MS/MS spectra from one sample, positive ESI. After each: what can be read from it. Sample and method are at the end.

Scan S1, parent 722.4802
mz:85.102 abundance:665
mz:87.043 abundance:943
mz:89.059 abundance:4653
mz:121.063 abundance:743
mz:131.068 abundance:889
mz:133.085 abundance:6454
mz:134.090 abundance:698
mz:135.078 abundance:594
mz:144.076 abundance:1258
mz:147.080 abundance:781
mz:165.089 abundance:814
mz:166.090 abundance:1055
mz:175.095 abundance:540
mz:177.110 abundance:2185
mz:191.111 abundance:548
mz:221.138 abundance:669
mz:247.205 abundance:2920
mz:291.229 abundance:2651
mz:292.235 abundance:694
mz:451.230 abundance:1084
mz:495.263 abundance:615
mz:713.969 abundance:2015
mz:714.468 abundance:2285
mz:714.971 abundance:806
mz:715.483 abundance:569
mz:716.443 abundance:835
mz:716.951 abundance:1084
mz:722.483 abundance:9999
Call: Small ions: 144.076 C5H10N3O2+, 89.059 C4H9O2+, 85.102 C6H13+. Possible markers: 89.059 (polyethylene glycol unit). No formula scored well. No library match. It comes off at 6.2 min.

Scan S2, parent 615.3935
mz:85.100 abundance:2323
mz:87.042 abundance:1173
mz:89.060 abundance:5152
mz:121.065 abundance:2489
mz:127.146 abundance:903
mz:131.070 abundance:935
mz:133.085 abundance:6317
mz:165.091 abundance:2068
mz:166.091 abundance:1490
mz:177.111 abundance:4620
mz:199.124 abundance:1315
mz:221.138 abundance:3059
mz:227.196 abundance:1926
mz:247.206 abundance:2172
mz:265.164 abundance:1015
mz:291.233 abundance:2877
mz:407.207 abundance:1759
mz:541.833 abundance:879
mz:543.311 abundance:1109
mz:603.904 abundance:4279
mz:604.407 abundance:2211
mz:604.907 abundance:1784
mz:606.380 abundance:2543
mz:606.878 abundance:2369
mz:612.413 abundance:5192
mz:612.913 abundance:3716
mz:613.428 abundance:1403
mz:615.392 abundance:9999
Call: Tentative composition C29H59O13+. This scan alone may not settle the call. It comes off at 6.3 min.

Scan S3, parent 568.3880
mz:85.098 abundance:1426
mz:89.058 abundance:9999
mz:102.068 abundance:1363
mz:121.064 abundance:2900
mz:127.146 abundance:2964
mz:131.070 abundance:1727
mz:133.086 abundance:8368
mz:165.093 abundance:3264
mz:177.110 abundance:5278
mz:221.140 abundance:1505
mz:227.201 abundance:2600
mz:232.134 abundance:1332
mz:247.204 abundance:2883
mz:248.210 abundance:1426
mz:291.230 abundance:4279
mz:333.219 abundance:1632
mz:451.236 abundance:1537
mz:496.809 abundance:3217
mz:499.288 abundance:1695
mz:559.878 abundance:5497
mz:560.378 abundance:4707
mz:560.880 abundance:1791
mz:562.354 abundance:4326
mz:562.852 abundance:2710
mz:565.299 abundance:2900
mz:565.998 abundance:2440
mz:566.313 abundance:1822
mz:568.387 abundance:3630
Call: Small ions: 133.086 C6H13O3+, 131.070 C6H11O3+. Possible markers: 133.086 (polyethylene glycol unit). No formula scored well. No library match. It comes off at 6.2 min.

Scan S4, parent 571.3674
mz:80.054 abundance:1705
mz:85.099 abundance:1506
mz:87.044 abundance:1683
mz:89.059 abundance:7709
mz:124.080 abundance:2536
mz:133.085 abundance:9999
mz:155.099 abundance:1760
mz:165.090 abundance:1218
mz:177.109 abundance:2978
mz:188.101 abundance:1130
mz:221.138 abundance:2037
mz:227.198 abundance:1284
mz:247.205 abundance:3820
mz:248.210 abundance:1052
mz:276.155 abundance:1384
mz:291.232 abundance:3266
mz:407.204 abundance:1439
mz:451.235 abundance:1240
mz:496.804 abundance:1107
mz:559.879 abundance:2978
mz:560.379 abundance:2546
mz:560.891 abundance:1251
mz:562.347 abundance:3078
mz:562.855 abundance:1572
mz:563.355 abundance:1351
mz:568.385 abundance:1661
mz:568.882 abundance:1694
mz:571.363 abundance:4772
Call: Composition C27H55O12+; not identified further. This scan alone may not settle the call. It comes off at 6.3 min.

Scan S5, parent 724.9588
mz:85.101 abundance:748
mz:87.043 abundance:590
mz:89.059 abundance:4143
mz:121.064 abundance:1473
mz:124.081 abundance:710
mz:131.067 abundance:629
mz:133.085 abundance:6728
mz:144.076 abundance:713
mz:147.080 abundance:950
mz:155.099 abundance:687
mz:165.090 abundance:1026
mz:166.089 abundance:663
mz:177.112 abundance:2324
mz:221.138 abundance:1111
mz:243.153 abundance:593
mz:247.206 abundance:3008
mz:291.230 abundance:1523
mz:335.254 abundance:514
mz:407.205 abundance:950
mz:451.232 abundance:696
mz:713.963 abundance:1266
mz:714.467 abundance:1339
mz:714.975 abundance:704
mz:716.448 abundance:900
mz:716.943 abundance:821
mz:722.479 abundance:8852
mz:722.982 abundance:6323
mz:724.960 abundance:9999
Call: Small ions: 144.076 C5H10N3O2+, 89.059 C4H9O2+, 87.043 C4H7O2+, 85.101 C6H13+. Possible markers: 89.059 (polyethylene glycol unit). No formula scored well. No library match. It comes off at 6.2 min.

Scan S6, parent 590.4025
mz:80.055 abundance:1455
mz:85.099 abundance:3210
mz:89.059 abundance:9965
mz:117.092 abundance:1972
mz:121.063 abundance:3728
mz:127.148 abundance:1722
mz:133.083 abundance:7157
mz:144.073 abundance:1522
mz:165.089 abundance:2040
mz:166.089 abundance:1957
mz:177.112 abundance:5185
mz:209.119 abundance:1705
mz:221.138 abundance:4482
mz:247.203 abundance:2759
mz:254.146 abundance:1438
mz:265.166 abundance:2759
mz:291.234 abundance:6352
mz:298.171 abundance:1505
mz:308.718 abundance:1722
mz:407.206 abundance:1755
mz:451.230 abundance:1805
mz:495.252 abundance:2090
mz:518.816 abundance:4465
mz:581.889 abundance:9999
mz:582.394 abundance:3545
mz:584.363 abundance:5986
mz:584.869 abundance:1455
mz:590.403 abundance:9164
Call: Small ions: 127.148 C9H19+, 89.059 C4H9O2+. Possible markers: 89.059 (polyethylene glycol unit). No formula scored well. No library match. It comes off at 6.2 min.

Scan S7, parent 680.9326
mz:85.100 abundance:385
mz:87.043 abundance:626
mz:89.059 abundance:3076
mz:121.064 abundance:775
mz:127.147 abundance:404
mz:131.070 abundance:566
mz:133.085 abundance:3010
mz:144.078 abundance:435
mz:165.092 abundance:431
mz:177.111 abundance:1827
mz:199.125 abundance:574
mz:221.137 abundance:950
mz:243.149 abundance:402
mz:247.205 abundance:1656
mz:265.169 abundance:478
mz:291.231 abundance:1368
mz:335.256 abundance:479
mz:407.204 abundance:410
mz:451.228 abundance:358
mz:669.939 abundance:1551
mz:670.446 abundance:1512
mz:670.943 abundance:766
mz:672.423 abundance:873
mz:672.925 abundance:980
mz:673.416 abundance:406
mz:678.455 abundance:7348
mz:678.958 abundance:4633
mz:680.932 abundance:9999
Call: Small ions: 165.092 C10H13O2+, 89.059 C4H9O2+, 85.100 C6H13+. Possible markers: 89.059 (polyethylene glycol unit). No formula scored well. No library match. It comes off at 6.2 min.

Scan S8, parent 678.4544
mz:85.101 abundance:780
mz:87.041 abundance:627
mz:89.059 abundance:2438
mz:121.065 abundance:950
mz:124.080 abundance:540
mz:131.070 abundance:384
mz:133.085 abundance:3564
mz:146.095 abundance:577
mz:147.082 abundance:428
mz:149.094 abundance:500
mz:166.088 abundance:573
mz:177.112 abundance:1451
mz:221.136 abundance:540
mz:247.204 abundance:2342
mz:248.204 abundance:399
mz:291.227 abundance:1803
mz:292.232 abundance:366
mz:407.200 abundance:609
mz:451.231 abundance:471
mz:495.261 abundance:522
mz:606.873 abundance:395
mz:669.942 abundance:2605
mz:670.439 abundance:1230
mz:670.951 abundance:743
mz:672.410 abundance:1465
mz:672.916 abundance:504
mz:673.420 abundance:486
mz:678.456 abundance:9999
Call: Small ions: 89.059 C4H9O2+, 85.101 C6H13+. Possible markers: 89.059 (polyethylene glycol unit). No formula scored well. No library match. It comes off at 6.2 min.

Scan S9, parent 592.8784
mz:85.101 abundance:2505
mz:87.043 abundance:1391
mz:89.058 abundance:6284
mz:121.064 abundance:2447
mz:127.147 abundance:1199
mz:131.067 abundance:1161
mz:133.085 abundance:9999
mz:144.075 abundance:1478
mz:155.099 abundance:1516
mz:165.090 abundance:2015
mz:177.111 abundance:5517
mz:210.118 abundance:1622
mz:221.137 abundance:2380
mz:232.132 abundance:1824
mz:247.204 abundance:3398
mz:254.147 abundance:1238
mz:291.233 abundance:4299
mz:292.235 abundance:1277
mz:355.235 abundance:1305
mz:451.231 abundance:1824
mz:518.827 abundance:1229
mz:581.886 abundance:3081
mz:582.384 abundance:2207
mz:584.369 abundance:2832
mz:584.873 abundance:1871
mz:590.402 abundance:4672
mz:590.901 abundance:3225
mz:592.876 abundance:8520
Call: Small ions: 127.147 C9H19+, 87.043 C4H7O2+, 85.101 C6H13+. No formula scored well. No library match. It comes off at 6.2 min.

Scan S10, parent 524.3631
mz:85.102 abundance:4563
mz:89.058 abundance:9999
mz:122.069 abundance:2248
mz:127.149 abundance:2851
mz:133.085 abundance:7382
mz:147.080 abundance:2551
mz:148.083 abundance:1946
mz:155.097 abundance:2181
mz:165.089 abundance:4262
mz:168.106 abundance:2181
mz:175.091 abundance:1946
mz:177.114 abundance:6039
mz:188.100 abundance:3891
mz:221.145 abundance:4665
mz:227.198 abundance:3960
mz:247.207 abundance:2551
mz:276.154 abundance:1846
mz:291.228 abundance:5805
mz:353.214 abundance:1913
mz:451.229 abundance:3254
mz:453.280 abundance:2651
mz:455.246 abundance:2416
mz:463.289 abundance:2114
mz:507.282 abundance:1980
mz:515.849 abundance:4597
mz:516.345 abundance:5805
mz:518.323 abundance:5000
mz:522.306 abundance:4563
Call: Small ions: 127.149 C9H19+, 85.102 C6H13+. No formula scored well. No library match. It comes off at 6.3 min.

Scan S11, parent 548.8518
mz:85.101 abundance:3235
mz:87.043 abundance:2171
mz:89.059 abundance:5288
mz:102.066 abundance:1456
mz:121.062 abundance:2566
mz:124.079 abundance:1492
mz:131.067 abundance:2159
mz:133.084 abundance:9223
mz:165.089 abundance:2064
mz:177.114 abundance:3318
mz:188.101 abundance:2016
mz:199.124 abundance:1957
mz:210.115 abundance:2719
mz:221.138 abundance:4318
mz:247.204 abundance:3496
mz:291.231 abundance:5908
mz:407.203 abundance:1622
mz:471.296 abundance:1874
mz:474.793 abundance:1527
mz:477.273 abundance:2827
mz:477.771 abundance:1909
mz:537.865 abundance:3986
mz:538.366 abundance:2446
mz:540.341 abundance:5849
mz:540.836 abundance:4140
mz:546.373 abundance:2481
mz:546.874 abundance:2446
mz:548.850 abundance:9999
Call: Small ions: 89.059 C4H9O2+, 85.101 C6H13+. Possible markers: 89.059 (polyethylene glycol unit). No formula scored well. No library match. It comes off at 6.3 min.

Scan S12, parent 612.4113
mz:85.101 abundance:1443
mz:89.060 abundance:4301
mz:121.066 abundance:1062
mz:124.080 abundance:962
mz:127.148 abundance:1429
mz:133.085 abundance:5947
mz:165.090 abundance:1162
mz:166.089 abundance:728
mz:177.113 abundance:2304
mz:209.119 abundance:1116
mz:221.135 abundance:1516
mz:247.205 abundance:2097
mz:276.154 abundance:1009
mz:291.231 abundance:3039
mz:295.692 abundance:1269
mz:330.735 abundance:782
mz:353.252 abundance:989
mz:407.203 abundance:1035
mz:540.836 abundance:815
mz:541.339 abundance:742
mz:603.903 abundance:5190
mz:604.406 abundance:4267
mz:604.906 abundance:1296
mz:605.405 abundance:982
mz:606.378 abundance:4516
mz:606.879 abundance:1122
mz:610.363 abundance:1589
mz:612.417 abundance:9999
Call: Small ions: 127.148 C9H19+, 89.060 C4H9O2+, 85.101 C6H13+. Possible markers: 89.060 (polyethylene glycol unit). No formula scored well. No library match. It comes off at 6.2 min.

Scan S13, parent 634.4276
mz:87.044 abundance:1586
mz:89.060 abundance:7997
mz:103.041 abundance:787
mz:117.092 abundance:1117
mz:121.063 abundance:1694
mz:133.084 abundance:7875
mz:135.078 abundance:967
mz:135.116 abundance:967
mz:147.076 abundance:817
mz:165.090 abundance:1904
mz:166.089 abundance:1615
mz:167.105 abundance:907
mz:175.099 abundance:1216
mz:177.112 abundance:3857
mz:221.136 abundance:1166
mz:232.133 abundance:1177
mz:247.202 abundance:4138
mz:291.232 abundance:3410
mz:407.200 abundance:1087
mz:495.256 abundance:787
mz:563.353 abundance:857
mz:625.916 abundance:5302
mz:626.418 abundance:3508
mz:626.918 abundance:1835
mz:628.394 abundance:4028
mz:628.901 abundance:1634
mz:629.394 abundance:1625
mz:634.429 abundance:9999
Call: Small ions: 147.076 C5H11N2O3+, 89.060 C4H9O2+, 87.044 C4H7O2+. Possible markers: 89.060 (polyethylene glycol unit). No formula scored well. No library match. It comes off at 6.2 min.

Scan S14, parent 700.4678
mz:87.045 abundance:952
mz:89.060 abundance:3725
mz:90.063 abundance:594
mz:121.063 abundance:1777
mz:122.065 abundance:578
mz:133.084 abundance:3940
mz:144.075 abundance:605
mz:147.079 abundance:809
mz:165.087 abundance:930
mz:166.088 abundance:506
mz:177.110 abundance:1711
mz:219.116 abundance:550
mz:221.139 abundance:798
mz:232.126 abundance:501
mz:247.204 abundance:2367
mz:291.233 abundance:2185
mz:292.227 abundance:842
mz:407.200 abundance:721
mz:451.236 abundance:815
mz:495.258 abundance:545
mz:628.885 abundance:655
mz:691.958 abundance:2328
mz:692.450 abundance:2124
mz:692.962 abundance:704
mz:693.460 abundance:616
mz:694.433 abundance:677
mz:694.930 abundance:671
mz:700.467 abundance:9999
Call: Small ions: 89.060 C4H9O2+. Possible markers: 89.060 (polyethylene glycol unit). No formula scored well. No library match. It comes off at 6.2 min.

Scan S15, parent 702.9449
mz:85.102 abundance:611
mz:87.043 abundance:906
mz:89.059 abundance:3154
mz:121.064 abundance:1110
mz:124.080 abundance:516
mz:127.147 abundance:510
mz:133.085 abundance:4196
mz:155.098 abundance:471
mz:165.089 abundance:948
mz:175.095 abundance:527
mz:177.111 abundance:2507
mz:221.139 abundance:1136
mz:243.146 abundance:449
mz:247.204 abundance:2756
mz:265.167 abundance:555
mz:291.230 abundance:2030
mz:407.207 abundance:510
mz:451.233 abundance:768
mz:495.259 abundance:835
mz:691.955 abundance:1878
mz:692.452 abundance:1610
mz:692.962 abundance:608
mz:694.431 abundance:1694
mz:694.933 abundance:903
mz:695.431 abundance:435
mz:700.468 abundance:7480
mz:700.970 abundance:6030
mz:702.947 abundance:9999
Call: Small ions: 127.147 C9H19+, 89.059 C4H9O2+, 87.043 C4H7O2+. Possible markers: 89.059 (polyethylene glycol unit). No formula scored well. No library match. It comes off at 6.2 min.

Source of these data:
Source: Homo sapiens
Acquired on: maXis impact HD
This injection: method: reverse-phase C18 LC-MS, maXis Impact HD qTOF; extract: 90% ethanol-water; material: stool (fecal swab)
Study: American Gut Phase 1 - Metabolomics
MassIVE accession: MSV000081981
